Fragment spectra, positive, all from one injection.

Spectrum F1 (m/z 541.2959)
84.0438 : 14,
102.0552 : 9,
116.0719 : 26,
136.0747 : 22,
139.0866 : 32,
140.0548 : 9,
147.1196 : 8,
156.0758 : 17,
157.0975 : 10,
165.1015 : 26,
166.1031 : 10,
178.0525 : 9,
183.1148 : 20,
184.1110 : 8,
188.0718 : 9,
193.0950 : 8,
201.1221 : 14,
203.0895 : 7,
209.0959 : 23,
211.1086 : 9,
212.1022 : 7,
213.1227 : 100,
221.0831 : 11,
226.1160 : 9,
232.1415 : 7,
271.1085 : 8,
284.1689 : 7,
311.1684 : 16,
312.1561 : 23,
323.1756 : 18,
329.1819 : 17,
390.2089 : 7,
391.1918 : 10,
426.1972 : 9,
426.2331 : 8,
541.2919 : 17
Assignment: Small ions: 102.0552 C4H8NO2+, 84.0438 C4H6NO+. Retention time: 146 s.

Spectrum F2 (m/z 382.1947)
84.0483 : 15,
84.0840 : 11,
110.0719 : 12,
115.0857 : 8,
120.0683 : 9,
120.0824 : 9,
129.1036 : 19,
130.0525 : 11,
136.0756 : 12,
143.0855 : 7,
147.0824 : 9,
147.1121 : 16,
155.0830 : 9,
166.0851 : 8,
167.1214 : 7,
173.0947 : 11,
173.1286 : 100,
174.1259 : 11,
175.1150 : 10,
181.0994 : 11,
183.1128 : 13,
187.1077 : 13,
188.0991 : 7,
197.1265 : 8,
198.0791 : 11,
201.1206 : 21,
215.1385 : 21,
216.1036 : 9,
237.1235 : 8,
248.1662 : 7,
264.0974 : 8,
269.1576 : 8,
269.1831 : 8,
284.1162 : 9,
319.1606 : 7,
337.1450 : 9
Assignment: Small ions: 147.1121 C6H15N2O2+, 143.0855 C11H11+, 115.0857 C5H11N2O+. Retention time: 158 s.

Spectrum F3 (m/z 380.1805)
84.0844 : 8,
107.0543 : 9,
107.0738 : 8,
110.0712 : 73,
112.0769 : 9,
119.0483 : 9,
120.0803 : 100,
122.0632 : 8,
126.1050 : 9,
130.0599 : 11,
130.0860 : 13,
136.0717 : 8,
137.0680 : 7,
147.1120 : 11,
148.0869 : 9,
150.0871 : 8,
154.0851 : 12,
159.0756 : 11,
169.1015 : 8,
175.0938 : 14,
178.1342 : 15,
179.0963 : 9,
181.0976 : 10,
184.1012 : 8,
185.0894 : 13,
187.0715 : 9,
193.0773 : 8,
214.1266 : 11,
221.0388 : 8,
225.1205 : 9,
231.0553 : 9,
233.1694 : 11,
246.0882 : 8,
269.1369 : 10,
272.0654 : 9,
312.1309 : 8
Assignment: Small ions: 169.1015 C13H13+, 147.1120 C6H15N2O2+, 120.0803 C8H10N+. Possible markers: 120.0803 (phenylalanine immonium). Retention time: 162 s.

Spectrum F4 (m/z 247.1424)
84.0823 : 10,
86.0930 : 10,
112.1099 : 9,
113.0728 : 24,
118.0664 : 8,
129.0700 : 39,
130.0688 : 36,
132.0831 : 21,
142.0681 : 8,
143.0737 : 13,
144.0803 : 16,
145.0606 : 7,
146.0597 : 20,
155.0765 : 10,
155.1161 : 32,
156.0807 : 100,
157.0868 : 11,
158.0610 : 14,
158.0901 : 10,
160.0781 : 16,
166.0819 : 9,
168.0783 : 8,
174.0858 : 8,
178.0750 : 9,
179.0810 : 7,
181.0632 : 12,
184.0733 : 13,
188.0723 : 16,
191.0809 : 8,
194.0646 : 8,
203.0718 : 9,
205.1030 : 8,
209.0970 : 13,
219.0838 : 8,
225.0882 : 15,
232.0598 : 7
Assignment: Tentative composition C14H19N2O2+. Much of the strong signal is not assigned to this ion. Retention time: 165 s.

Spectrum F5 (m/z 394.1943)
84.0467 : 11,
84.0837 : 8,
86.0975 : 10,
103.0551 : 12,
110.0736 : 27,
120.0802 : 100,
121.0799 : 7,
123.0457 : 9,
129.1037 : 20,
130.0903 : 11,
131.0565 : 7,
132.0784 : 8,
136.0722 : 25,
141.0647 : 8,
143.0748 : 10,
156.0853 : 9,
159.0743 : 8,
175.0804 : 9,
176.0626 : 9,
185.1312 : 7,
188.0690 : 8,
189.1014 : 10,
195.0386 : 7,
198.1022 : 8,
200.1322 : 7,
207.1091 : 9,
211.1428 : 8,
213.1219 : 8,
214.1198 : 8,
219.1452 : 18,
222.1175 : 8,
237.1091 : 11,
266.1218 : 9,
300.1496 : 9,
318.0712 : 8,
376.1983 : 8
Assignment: Small ions: 120.0802 C8H10N+, 103.0551 C8H7+, 86.0975 C5H12N+. Possible markers: 120.0802 (phenylalanine immonium). Retention time: 167 s.

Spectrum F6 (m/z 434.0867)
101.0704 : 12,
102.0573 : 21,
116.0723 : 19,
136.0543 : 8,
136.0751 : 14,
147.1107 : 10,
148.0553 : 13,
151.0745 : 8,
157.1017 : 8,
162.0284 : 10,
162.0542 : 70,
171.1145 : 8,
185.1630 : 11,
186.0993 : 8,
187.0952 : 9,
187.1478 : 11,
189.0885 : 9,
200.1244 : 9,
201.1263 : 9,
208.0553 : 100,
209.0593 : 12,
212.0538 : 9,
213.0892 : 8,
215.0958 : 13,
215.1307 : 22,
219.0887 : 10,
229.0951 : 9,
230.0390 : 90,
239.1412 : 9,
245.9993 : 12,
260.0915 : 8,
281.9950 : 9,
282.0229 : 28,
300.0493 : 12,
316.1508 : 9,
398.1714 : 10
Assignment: Small ions: 157.1017 C12H13+, 101.0704 C4H9N2O+. Retention time: 172 s.

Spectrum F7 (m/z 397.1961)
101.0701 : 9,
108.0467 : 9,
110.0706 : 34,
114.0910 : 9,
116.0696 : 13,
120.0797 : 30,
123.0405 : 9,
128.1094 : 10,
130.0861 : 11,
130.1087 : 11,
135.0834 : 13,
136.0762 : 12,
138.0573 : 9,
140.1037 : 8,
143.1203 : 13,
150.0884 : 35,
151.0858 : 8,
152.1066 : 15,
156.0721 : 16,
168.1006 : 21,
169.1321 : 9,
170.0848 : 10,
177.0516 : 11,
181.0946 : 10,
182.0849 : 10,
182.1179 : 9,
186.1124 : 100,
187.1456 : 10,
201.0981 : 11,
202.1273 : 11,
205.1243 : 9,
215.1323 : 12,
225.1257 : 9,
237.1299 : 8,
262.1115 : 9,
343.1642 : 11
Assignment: Small ions: 136.0762 C8H10NO+, 116.0696 C5H10NO2+, 110.0706 C5H8N3+, 101.0701 C4H9N2O+. Possible markers: 110.0706 (histidine immonium). Retention time: 179 s.

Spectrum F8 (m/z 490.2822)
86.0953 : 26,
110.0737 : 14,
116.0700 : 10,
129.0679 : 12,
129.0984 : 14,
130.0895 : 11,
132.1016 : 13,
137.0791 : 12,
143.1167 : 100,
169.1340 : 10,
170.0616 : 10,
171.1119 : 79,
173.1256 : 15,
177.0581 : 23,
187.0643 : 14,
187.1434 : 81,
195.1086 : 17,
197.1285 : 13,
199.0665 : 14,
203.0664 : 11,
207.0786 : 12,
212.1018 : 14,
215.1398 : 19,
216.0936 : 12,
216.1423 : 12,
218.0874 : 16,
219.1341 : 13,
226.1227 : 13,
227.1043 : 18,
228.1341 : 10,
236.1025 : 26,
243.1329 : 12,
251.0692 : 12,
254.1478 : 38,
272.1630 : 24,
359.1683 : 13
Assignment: Small ions: 116.0700 C5H10NO2+. Retention time: 187 s.

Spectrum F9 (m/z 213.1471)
91.0545 : 27 C7H7+,
92.0608 : 7,
93.0710 : 64 C7H9+,
94.0721 : 7,
97.0642 : 15 C6H9O+,
105.0716 : 20,
106.0735 : 6,
107.0879 : 35,
111.0946 : 7,
112.0850 : 6,
115.0546 : 8 C9H7+,
117.0716 : 12,
119.0857 : 8 C9H11+,
120.0954 : 6,
125.0584 : 7,
129.0622 : 6,
131.0850 : 8 C10H11+,
133.0948 : 11,
135.1161 : 100 C10H15+,
136.1197 : 13,
149.1285 : 7,
157.0904 : 6,
167.0571 : 6,
167.1060 : 7 C10H15O2+
Assignment: Tentative composition C12H21O3+. This spectrum alone may not be enough to confirm it. Retention time: 202 s.
Structure candidates for C12H20O3 [M+H]+, most likely first: 0.10 Dihydrojasmonic Acid, CCCCCC1C(=O)CCC1CC(=O)O; 0.90 not listed

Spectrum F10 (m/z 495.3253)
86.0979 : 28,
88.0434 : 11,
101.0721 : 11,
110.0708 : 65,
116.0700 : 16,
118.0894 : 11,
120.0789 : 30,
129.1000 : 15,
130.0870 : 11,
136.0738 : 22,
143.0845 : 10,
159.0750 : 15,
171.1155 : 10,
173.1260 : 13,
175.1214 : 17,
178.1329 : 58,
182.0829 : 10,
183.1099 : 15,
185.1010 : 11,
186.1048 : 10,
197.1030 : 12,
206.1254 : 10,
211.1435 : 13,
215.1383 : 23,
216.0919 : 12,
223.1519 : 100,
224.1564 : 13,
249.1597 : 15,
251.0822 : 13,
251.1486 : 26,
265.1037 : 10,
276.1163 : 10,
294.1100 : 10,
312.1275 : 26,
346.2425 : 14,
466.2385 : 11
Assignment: Small ions: 130.0870 C6H12NO2+, 116.0700 C5H10NO2+, 110.0708 C5H8N3+, 101.0721 C4H9N2O+. Possible markers: 110.0708 (histidine immonium). Retention time: 208 s.

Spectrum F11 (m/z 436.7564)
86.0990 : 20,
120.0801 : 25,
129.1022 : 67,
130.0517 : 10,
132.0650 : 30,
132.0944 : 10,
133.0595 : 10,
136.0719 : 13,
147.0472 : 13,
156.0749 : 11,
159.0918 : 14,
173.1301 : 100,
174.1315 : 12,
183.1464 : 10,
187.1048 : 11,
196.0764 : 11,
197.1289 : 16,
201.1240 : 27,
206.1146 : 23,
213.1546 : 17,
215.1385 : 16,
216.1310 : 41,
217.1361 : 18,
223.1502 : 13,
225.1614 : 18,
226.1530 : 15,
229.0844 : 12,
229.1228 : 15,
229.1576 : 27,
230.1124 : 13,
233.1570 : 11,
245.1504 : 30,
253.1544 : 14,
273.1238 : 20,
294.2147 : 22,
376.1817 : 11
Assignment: Small ions: 159.0918 C10H11N2+, 132.0650 C5H10NO3+, 120.0801 C8H10N+. Possible markers: 120.0801 (phenylalanine immonium). Retention time: 212 s.

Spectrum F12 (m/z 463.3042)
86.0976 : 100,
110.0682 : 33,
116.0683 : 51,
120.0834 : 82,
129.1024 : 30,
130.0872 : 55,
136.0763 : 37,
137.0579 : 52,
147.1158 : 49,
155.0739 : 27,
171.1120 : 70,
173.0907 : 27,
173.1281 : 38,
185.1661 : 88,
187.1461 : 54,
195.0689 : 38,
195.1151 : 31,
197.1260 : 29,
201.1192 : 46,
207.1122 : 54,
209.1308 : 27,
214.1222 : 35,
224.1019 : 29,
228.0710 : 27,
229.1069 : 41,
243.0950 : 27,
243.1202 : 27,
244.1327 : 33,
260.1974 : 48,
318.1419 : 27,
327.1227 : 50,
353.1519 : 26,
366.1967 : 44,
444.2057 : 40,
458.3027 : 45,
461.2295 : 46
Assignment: Small ions: 136.0763 C8H10NO+, 130.0872 C6H12NO2+. Possible markers: 136.0763 (tyrosine immonium). Retention time: 219 s.

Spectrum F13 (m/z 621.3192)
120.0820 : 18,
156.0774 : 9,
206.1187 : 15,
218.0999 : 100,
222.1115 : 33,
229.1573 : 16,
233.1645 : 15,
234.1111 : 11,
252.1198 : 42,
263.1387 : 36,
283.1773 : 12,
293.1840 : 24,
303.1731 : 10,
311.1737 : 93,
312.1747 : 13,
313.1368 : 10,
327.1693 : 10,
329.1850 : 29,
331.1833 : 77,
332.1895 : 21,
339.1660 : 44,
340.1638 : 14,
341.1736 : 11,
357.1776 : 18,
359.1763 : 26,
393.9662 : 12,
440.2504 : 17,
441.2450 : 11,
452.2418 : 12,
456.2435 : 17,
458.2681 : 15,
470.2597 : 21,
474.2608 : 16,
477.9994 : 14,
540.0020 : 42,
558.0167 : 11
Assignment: No confident match or formula. Retention time: 243 s.

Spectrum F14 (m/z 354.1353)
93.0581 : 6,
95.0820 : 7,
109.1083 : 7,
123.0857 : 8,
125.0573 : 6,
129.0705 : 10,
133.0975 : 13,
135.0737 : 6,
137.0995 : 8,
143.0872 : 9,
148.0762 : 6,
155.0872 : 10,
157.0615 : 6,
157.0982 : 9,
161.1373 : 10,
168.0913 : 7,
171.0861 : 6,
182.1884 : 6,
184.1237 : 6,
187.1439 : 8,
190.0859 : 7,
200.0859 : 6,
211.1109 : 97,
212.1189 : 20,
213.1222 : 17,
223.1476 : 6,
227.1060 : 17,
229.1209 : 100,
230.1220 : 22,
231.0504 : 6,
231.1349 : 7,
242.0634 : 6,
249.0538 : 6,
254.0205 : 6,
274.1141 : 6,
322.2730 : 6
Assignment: Tentative composition C17H24NO5S+. Retention time: 257 s.

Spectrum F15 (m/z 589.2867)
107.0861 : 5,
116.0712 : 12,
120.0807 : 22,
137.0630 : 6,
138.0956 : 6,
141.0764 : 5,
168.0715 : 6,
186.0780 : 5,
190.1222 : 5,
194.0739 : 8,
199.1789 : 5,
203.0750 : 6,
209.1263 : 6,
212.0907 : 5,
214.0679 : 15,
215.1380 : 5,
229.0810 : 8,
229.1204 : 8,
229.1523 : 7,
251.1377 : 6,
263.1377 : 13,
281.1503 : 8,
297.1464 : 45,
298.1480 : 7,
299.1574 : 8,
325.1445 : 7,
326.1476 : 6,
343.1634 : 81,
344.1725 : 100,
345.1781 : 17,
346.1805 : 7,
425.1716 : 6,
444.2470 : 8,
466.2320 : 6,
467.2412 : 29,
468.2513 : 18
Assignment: Small ions: 120.0807 C8H10N+, 116.0712 C5H10NO2+, 107.0861 C8H11+. Possible markers: 120.0807 (phenylalanine immonium). Retention time: 258 s.

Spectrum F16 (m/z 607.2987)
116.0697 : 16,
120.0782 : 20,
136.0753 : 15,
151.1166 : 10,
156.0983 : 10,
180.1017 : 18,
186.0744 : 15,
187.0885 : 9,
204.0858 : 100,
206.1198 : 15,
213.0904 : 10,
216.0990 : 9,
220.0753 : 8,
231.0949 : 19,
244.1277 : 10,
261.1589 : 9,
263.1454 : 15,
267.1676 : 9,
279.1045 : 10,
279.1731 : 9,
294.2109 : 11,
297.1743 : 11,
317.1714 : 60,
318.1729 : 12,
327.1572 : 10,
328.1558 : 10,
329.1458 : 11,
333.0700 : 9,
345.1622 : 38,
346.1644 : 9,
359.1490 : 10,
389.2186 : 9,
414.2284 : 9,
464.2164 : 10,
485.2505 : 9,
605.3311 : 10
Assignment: Small ions: 116.0697 C5H10NO2+. Retention time: 259 s.

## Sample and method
Species: Mus musculus
Instrument: maXis 4G
This injection: material: feces; treatment: vehicle; extract: methanol-water (7:3)
Title: Bile acids gavage experiment
Keywords: bile acids, mice
Accession: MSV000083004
